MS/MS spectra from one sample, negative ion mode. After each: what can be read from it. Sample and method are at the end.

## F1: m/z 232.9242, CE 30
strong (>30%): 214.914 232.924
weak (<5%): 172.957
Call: Reads as inorganic or metal-containing ion. Estimated probability 0.80. Retention 4.5 min.

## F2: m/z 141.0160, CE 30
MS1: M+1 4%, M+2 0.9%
strong (>30%): 59.013 [C2H3O2- (loss of C2H3NaO2)]
medium (5-30%): 141.020
weak (<5%): 108.079 115.122 136.943
Call: Ion formula probably C4H6NaO4-. This ion alone may not settle the call. Estimated probability 0.57. Retention 4.5 min.

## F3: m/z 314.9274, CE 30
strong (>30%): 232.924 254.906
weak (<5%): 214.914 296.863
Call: Reads as inorganic or metal-containing ion. Estimated probability 0.80. Retention 4.5 min.

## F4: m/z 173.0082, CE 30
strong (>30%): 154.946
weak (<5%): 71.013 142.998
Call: Composition C6H5O6-; not identified further. This scan alone may not settle the call. Some main peaks are unassigned, so the spectrum may be mixed. The spectrum may be mixed. Retention 4.5 min.

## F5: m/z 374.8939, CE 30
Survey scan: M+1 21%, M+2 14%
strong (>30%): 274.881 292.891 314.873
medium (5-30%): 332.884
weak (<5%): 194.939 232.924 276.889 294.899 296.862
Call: Reads as inorganic or metal-containing ion. Estimated probability 0.80. Retention 4.5 min.

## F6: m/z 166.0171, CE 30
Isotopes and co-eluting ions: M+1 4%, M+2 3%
strong (>30%): 166.017 [precursor]
weak (<5%): 61.987 79.956 80.916 80.964 [HO3S- (loss of C4H7NO)] 102.055 [C4H8NO2- (loss of O2S)] 106.980 [C2H3O3S- (loss of C2H5NO)] 124.006 [C2H6NO3S- (loss of C2H2O)]
Call: Composition C4H8NO4S-; not identified further. Class: Organic sulfonic acids and derivatives. Estimated probability 1.00. Retention 4.6 min.

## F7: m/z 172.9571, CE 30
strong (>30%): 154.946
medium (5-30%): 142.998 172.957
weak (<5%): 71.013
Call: Reads as inorganic or metal-containing ion. Estimated probability 0.80. Retention 4.6 min.

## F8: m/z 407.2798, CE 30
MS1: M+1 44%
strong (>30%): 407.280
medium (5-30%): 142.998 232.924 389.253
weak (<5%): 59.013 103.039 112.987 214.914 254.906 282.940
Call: No annotation. Retention 4.6 min.

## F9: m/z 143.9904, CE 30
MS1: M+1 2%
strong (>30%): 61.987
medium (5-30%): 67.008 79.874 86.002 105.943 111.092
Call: Reads as inorganic or metal-containing ion. Estimated probability 0.65. Retention 4.6 min.

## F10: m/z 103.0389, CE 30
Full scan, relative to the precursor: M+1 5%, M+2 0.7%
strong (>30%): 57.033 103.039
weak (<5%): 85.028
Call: Losses from the precursor: CH2O2 to 57.033. Retention 4.6 min.

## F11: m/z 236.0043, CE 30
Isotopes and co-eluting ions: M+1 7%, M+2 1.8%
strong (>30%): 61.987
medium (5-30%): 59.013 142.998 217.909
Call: Tentative formulas, best first: C6H6NO9-, score 0.88. Assuming C6H6NO9-: fragments: 142.998 C5H3O5-, 59.013 C2H3O2-. Retention 4.6 min.

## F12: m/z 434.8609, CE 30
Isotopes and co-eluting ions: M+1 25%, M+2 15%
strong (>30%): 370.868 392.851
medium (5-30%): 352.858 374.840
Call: Reads as inorganic or metal-containing ion. Estimated probability 0.80. Retention 4.6 min.

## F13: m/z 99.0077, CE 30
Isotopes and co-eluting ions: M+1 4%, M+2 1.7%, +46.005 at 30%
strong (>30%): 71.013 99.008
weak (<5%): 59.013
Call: Losses from the precursor: CO to 71.013. Retention 4.6 min.

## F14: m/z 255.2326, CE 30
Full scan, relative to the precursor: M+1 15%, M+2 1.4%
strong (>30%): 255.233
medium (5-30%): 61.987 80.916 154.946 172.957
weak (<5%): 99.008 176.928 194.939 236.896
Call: Ion formula probably C16H31O2-. This scan alone may not settle the call. Retention 4.6 min.

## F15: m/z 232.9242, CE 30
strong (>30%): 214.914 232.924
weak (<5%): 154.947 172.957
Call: Reads as inorganic or metal-containing ion. Estimated probability 0.80. Retention 4.6 min.

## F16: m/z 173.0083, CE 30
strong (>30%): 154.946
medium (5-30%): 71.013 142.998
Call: Composition C6H5O6-; not identified further. This scan alone may not settle the call. Some main peaks are unassigned, so the spectrum may be mixed. The spectrum may be mixed. Retention 4.6 min.

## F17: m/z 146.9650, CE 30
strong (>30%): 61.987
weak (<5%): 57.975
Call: Reads as inorganic or metal-containing ion. Estimated probability 0.65. Retention 4.6 min.

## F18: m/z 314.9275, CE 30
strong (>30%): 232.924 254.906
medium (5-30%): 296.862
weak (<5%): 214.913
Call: Reads as inorganic or metal-containing ion. Estimated probability 0.80. Retention 4.6 min.

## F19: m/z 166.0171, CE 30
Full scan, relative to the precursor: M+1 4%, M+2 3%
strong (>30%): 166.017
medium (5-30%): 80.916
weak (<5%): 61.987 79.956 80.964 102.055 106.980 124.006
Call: Reads as inorganic or metal-containing ion. Estimated probability 0.80. Retention 4.6 min.

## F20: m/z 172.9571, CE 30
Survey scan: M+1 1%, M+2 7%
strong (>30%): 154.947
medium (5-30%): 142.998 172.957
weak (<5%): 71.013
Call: Reads as inorganic or metal-containing ion. Estimated probability 0.80. Retention 4.6 min.

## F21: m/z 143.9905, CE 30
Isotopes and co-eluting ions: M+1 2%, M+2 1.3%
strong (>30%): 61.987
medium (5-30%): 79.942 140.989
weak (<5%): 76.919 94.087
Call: Reads as inorganic or metal-containing ion. Estimated probability 0.65. Retention 4.6 min.

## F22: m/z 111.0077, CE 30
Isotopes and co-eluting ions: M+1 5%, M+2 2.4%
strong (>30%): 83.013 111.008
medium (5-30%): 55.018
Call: Losses from the precursor: CO to 83.013. Retention 4.6 min.

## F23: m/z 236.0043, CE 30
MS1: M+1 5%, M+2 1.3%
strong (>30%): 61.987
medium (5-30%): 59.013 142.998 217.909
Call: Tentative formulas, best first: C6H6NO9-, score 0.77; C7H10NO4S2-, score 0.22. Assuming C6H6NO9-: fragments: 142.998 C5H3O5-, 59.013 C2H3O2-. Retention 4.6 min.

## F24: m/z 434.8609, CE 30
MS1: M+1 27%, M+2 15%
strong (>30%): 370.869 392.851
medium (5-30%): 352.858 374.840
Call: Reads as inorganic or metal-containing ion. Estimated probability 0.80. Retention 4.6 min.

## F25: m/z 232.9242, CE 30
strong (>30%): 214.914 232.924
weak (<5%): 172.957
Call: Reads as inorganic or metal-containing ion. Estimated probability 0.80. Retention 4.6 min.

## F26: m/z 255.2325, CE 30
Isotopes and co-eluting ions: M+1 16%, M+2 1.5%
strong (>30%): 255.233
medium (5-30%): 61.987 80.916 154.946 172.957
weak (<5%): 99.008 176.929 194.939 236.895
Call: Ion formula probably C16H31O2-. This spectrum alone may not be enough to confirm it. Retention 4.7 min.

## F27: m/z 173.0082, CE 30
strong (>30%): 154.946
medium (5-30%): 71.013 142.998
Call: Composition C6H5O6-; not identified further. This scan alone may not settle the call. Some main peaks are unassigned, so the spectrum may be mixed. The spectrum may be mixed. Retention 4.7 min.

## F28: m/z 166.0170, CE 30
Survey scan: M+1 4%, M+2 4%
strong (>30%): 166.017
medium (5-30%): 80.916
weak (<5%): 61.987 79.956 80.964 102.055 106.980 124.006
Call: Reads as inorganic or metal-containing ion. Estimated probability 0.80. Retention 4.7 min.

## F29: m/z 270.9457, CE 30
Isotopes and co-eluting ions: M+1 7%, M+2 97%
strong (>30%): 78.918 [Br- (loss of C6H8O7)]
Call: Ion formula probably C6H8BrO7-. Estimated probability 0.51. Retention 4.7 min.
Candidates for C6H9BrO7 [M-H]-, with the chance of each: 6-bromo-2,3,4,5-tetrahydroxy-6-oxohexanoic acid, O=C(O)C(O)C(O)C(O)C(O)C(=O)Br: 41% | something else: 59%

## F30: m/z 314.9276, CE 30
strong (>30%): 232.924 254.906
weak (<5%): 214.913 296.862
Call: Reads as inorganic or metal-containing ion. Estimated probability 0.80. Retention 4.7 min.

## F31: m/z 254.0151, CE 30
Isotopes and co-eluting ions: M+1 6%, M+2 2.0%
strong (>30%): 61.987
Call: Reads as inorganic or metal-containing ion. Estimated probability 0.65. Retention 4.7 min.

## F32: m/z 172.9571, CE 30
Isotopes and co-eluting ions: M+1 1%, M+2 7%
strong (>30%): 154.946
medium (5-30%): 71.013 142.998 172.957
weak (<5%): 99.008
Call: Reads as inorganic or metal-containing ion. Estimated probability 0.80. Retention 4.7 min.

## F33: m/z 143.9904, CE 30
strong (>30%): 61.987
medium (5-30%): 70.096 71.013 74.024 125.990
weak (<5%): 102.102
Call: Not annotated. Retention 4.7 min.

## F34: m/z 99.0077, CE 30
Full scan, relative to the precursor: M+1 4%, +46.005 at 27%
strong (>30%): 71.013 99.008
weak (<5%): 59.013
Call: Losses from the precursor: CO to 71.013. Retention 4.7 min.

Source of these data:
Organism: Mus musculus
MS platform: Thermo Q Exactive HF-X Orbitrap
Method: HILIC negative mode
Treatment: fed (control)
Extract: acetonitrile/methanol/water 4/4/2
Material: Liver
Genotype: wild type
Dataset: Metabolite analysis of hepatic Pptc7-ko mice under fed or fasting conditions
